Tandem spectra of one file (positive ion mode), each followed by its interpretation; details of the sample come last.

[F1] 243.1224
167.0703: 999 C9H11O3+,
137.0961: 956,
95.0860: 892 C7H11+,
99.0445: 862 C5H7O2+,
165.0910: 831 C10H13O2+,
97.0652: 777 C6H9O+,
179.1066: 714 C11H15O2+,
123.0806: 428,
155.1066: 385 C9H15O2+,
207.1016: 357 C12H15O3+,
109.0651: 318 C7H9O+,
133.1013: 308,
243.1227: 285 C12H19O5+ (precursor),
111.0443: 283 C6H7O2+
-> Composition C12H19O5+; not identified further. This scan alone may not settle the call. Elutes at 4.0 min.

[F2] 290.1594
169.0859: 999 C9H13O3+,
127.0755: 309 C7H11O2+,
227.1277: 265 C12H19O4+,
109.0651: 225 C7H9O+,
255.1227: 184 C13H19O5+,
167.1066: 184 C10H15O2+,
101.0602: 181 C5H9O2+,
111.0444: 180 C6H7O2+,
139.1118: 164 C9H15O+,
237.1121: 164 C13H17O4+,
115.0757: 140 C6H11O2+,
273.1333: 126 C13H21O6+,
185.1172: 125 C10H17O3+,
129.0547: 124 C6H9O3+
-> C13H24NO6+; most likely C13H20O6 as [M+NH4]+. No structure assigned. Elutes at 3.4 min.
Candidates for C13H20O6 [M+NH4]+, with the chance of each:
- 6,8-dioxotridecanedioic acid, O=C(O)CCCCC(=O)CC(=O)CCCCC(=O)O: 0.05
- CCC1CC(=O)OC(C)CC(=O)OC(C)CC(=O)O1: 0.03
- CC(C)(CC(=O)CC(=O)CC(C)(C)C(=O)O)C(=O)O (in silico): 0.03
- something else: 0.89

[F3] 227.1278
123.0806: 999,
169.0859: 632 C9H13O3+,
121.1013: 410,
99.0445: 358 C5H7O2+,
149.0961: 331,
109.0651: 322 C7H9O+,
163.1117: 295 C11H15O+,
113.0600: 290 C6H9O2+,
191.1066: 262 C12H15O2+,
209.1170: 241 C12H17O3+,
167.1067: 197 C10H15O2+,
107.0858: 193 C8H11+,
111.0807: 186 C7H11O+,
135.0805: 153
-> C12H19O4+; most likely C12H18O4 as [M+H]+. No structure assigned. Elutes at 5.1 min.

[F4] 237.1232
120.0810: 999 C8H10N+,
166.0863: 978 C9H12NO2+,
237.1238: 312 C12H17N2O3+ (precursor),
115.0756: 256 C6H11O2+,
123.0806: 172,
191.1188: 85 C11H15N2O+,
219.1156: 81,
139.0754: 81 C8H11O2+,
136.0619: 61,
86.0970: 57 C5H12N+,
219.1498: 44,
87.0446: 39,
97.0654: 39,
179.1064: 32
-> Tentatively Ala-phe, CC(N)C(=O)NC(Cc1ccccc1)C(=O)O or a related isomer (C12H16N2O3, [M+H]+). Class: Carboxylic acids and derivatives. Elutes at 2.6 min.
Candidates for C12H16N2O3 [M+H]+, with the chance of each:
- Ala-phe, CC(N)C(=O)NC(Cc1ccccc1)C(=O)O: 0.14
- something else: 0.86

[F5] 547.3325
89.0603: 999 C4H9O2+,
133.0860: 556,
87.0446: 120 C4H7O2+,
177.1122: 104 C8H17O4+,
131.0704: 32,
107.0706: 19,
175.0969: 15,
117.0912: 11,
221.1383: 11
-> Likely dodecaethylene glycol, OCCOCCOCCOCCOCCOCCOCCOCCOCCOCCOCCOCCO (C24H50O13, [M+H]+). Class: Organooxygen compounds. Elutes at 4.3 min.
Candidates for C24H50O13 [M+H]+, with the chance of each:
- dodecaethylene glycol, OCCOCCOCCOCCOCCOCCOCCOCCOCCOCCOCCOCCO: 0.84
- something else: 0.16

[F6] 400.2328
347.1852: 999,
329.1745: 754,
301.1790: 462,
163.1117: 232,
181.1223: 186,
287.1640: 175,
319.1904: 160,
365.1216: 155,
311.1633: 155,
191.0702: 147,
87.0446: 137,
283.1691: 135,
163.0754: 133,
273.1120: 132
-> C20H34NO7+; most likely C20H30O7 as [M+NH4]+. No structure assigned. Elutes at 4.5 min.

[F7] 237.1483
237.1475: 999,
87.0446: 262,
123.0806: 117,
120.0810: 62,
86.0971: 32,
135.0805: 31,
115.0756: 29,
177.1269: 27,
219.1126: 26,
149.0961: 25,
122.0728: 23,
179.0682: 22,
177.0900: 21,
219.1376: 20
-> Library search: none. No formula scored well. Neutral losses: C2H4O2 to 177.1269. Small ions: 115.0756 C6H11O2+, 87.0446 C4H7O2+, 86.0971 C5H12N+. Elutes at 3.1 min.

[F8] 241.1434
137.0961: 999,
155.1065: 558 C9H15O2+,
95.0860: 349 C7H11+,
123.0806: 342,
109.1014: 326 C8H13+,
121.1013: 263,
205.1222: 260 C13H17O2+,
119.0857: 251 C9H11+,
107.0858: 247 C8H11+,
223.1322: 241,
163.1116: 219 C11H15O+,
109.0651: 167 C7H9O+,
159.1168: 161 C12H15+,
177.1273: 154 C12H17O+
-> C13H21O4+; most likely C13H20O4 as [M+H]+. No structure assigned. Elutes at 5.2 min.

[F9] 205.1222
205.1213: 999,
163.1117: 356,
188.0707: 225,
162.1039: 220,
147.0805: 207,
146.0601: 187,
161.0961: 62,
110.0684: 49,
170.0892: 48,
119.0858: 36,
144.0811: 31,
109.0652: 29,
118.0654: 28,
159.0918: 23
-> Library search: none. No formula scored well. Neutral losses: C2H2O to 163.1117. Small ions: 163.1117 C11H15O+, 159.0918 C10H11N2+, 147.0805 C10H11O+, 146.0601 C9H8NO+, 144.0811 C10H10N+, 119.0858 C9H11+, 109.0652 C7H9O+. Elutes at 2.6 min.

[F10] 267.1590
249.1121: 999,
123.0806: 347,
209.1171: 274 C12H17O3+,
95.0496: 259 C6H7O+,
249.1484: 257 C15H21O3+,
113.0599: 219 C6H9O2+,
119.0857: 198 C9H11+,
221.1172: 193 C13H17O3+,
267.1579: 191 C15H23O4+ (precursor),
121.1013: 182,
231.1380: 176 C15H19O2+,
133.1012: 170,
109.0651: 166 C7H9O+,
149.0960: 161
-> Composition C15H23O4+; not identified further. Elutes at 5.8 min.
Candidates, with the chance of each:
- CC1=COC2OC3(C)CCC4C(C)CCC1C24OO3 as [M+H]+: 0.06
- Dihydroartemisinin, CC1CCC2C(C)C(O)OC3OC4(C)CCC1C32OO4 as [M+H-H2O]+: 0.06
- something else: 0.88

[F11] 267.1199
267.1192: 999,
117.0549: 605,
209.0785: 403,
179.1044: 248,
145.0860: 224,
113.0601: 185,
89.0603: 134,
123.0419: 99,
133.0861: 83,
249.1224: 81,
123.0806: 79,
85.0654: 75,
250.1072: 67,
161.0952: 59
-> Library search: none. Formula candidates: C12H20NaO5+ (score 0.09, explains 79%). Small ions: 145.0860 C7H13O3+, 117.0549 C5H9O3+, 113.0601 C6H9O2+, 89.0603 C4H9O2+, 85.0654 C5H9O+. Elutes at 3.2 min.

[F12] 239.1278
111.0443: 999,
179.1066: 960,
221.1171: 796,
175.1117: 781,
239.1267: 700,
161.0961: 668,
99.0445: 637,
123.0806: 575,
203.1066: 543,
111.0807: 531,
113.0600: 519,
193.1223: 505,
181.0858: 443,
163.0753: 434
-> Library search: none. No formula scored well. Neutral losses: H2O to 221.1171, 2 H2O to 203.1066, C2H4O2 to 179.1066, CH2O2 + H2O to 175.1117. Small ions: 113.0600 C6H9O2+, 111.0807 C7H11O+, 111.0443 C6H7O2+, 99.0445 C5H7O2+. Elutes at 4.9 min.

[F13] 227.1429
227.1430: 999 C16H19O+ (precursor),
123.0806: 187,
109.0651: 167 C7H9O+,
169.0859: 166,
99.0444: 96,
121.1013: 85,
149.0960: 69,
163.1116: 59 C11H15O+,
111.0443: 58,
107.0858: 54 C8H11+,
181.1222: 50,
191.1066: 48,
167.1066: 46,
209.1170: 44
-> C16H19O+; most likely C16H18O as [M+H]+. No structure assigned. Elutes at 5.8 min.

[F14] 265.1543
265.1539: 999 C14H21N2O3+ (precursor),
166.0863: 740 C9H12NO2+,
120.0811: 600 C8H10N+,
247.1444: 309 C14H19N2O2+,
143.1068: 144 C8H15O2+,
219.1506: 115 C13H19N2O+,
86.0970: 109 C5H12N+,
206.1177: 104 C12H16NO2+,
123.0807: 93,
85.0655: 86 C5H9O+,
125.0962: 83 C8H13O+,
247.1077: 70,
178.1227: 53 C11H16NO+,
164.1068: 52 C10H14NO+
-> C14H21N2O3+; most likely C14H20N2O3 as [M+H]+. No structure assigned. This scan alone may not settle the call. Elutes at 3.3 min.

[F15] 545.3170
87.0446: 999 C4H7O2+,
89.0603: 214 C4H9O2+,
133.0860: 120,
131.0704: 30,
177.1121: 19,
219.1223: 11
-> Tentative composition C24H49O13+. Elutes at 5.1 min.

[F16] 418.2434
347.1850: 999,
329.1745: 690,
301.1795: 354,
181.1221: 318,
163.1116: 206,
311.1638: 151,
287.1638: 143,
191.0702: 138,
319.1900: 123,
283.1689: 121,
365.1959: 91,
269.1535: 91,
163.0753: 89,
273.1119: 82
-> Tentative composition C20H36NO8+. Elutes at 4.4 min.

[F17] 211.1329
151.1117: 999 C10H15O+,
147.1167: 370 C11H15+,
119.0857: 208 C9H11+,
193.1222: 189 C12H17O2+,
123.0806: 158,
123.1169: 145 C9H15+,
175.1116: 139 C12H15O+,
107.0858: 118 C8H11+,
165.1273: 91 C11H17O+,
109.1015: 85 C8H13+,
133.1012: 78,
211.1309: 75,
169.0858: 74 C9H13O3+,
109.0651: 74 C7H9O+
-> C12H19O3+; most likely C12H18O3 as [M+H]+. No structure assigned. Elutes at 4.5 min.

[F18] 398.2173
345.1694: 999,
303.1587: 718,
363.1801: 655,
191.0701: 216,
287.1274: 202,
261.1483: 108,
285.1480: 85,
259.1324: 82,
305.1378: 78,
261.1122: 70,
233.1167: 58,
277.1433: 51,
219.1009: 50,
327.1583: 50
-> C20H32NO7+; most likely C20H28O7 as [M+NH4]+. No structure assigned. Elutes at 5.8 min.

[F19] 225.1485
207.1378: 999 C13H19O2+,
149.0960: 759,
189.1272: 615 C13H17O+,
123.0806: 588,
99.0444: 491 C5H7O2+,
109.0651: 372 C7H9O+,
141.0909: 368 C8H13O2+,
107.0858: 306 C8H11+,
151.0753: 284 C9H11O2+,
85.0289: 282 C4H5O2+,
165.0909: 282 C10H13O2+,
123.1169: 251 C9H15+,
121.1013: 230,
225.1480: 221 C13H21O3+ (precursor)
-> C13H21O3+; most likely C13H20O3 as [M+H]+. No structure assigned. Elutes at 5.2 min.

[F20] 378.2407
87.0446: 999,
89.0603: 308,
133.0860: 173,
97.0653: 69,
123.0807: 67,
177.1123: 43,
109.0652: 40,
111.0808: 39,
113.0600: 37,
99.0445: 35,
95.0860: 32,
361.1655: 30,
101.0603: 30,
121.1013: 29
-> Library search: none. Formula candidates: C18H37NO5P+ (score 0.26, explains 97%). Small ions: 97.0653 C6H9O+, 89.0603 C4H9O2+, 87.0446 C4H7O2+. Elutes at 5.6 min.

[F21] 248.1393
160.0757: 999 C10H10NO+,
248.1388: 537 C13H18N3O2+ (precursor),
177.1024: 485 C10H13N2O+,
159.0917: 278 C10H11N2+,
219.1129: 122 C12H15N2O2+,
201.1022: 113 C12H13N2O+,
230.1289: 77 C13H16N3O+,
132.0808: 48 C9H10N+,
213.1138: 42,
195.1017: 35,
111.0808: 32,
139.0754: 31,
155.0702: 29,
153.0910: 29
-> Tentatively 3-amino-N-[2-(5-hydroxy-1H-indol-3-yl)ethyl]propanamide, NCCC(=O)NCCc1c[nH]c2ccc(O)cc12 or a related isomer (C13H17N3O2, [M+H]+). Elutes at 2.7 min.
Candidates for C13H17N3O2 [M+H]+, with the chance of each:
- 3-amino-N-[2-(5-hydroxy-1H-indol-3-yl)ethyl]propanamide, NCCC(=O)NCCc1c[nH]c2ccc(O)cc12: 0.33
- something else: 0.67

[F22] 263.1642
263.1640: 999 C16H23O3+ (precursor),
187.1117: 191 C13H15O+,
245.1533: 88,
202.0737: 64,
163.1117: 57 C11H15O+,
245.0918: 51,
205.1223: 31 C13H17O2+,
101.0601: 26 C5H9O2+,
123.0806: 26,
203.1430: 24 C14H19O+,
185.1324: 21 C14H17+,
176.1069: 18,
245.1173: 17,
109.0651: 16 C7H9O+
-> C16H23O3+; most likely C16H22O3 as [M+H]+. No structure assigned. Elutes at 5.3 min.

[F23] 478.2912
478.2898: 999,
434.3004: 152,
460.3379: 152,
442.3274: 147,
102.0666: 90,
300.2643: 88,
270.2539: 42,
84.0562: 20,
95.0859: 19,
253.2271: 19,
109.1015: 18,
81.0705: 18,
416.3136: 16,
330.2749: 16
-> Tentative composition C25H40N3O6+. This scan alone may not settle the call. Elutes at 5.9 min.

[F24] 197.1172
139.0753: 999 C8H11O2+,
137.0961: 986,
179.1066: 670 C11H15O2+,
133.1012: 408,
95.0860: 342 C7H11+,
123.0806: 335,
197.1170: 330 C11H17O3+ (precursor),
109.1014: 328 C8H13+,
121.0649: 321 C8H9O+,
99.0444: 245 C5H7O2+,
151.1117: 217 C10H15O+,
119.0857: 205 C9H11+,
161.0960: 203 C11H13O+,
97.0652: 148 C6H9O+
-> C11H17O3+; most likely C11H16O3 as [M+H]+. No structure assigned. Elutes at 5.6 min.
Candidates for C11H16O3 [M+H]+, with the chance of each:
- Loliolide, CC1(C)CC(O)CC2(C)OC(=O)C=C12: 0.15
- something else: 0.85

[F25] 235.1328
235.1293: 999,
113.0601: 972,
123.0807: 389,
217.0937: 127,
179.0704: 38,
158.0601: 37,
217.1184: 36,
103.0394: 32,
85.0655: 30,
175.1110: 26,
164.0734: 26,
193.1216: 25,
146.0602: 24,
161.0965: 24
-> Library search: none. Formula candidates: C14H19O3+ (score 0.95, explains 59%). Small ions: 113.0601 C6H9O2+. Elutes at 2.4 min.

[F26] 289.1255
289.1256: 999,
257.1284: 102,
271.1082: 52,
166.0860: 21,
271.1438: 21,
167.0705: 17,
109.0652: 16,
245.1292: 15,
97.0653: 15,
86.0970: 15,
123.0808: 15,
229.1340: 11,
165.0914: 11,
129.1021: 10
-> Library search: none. No formula scored well. Small ions: 129.1021 C6H13N2O+, 109.0652 C7H9O+, 97.0653 C6H9O+, 86.0970 C5H12N+. Elutes at 3.3 min.

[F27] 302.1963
267.1243: 999,
267.1606: 806 C15H23O4+,
101.0601: 762 C5H9O2+,
123.0807: 748,
127.0755: 561 C7H11O2+,
249.1136: 538,
227.1276: 523 C12H19O4+,
97.0653: 517 C6H9O+,
249.1500: 515 C15H21O3+,
285.1347: 513,
109.0651: 507 C7H9O+,
239.1277: 498 C13H19O4+,
221.1175: 459 C13H17O3+,
169.0860: 441 C9H13O3+
-> C15H28NO5+; most likely C15H24O5 as [M+NH4]+. No structure assigned. Elutes at 4.9 min.

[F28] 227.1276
123.0806: 999,
169.0858: 584 C9H13O3+,
109.0651: 476 C7H9O+,
121.1014: 404,
149.0961: 354,
191.1065: 207 C12H15O2+,
163.1116: 198 C11H15O+,
135.0804: 181,
227.1263: 162 C12H19O4+ (precursor),
111.0443: 125 C6H7O2+,
113.0600: 119 C6H9O2+,
145.1011: 108 C11H13+,
107.0858: 107 C8H11+,
139.1117: 82 C9H15O+
-> C12H19O4+; most likely C12H18O4 as [M+H]+. No structure assigned. Elutes at 3.4 min.

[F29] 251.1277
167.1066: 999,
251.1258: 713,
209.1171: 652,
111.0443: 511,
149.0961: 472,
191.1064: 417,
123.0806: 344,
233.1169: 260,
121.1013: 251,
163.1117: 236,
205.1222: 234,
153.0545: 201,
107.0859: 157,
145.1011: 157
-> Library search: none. No formula scored well. Neutral losses: H2O to 233.1169, C2H2O to 209.1171, CH2O2 to 205.1222, C2H4O2 to 191.1064. Small ions: 111.0443 C6H7O2+, 107.0859 C8H11+. Elutes at 5.8 min.

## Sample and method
Source given for the study: environmental samples
Mass spectrometer: Q Exactive
Extract: PPL solid-phase extraction
Method: positive mode
Material: seawater dissolved organic matter
Project: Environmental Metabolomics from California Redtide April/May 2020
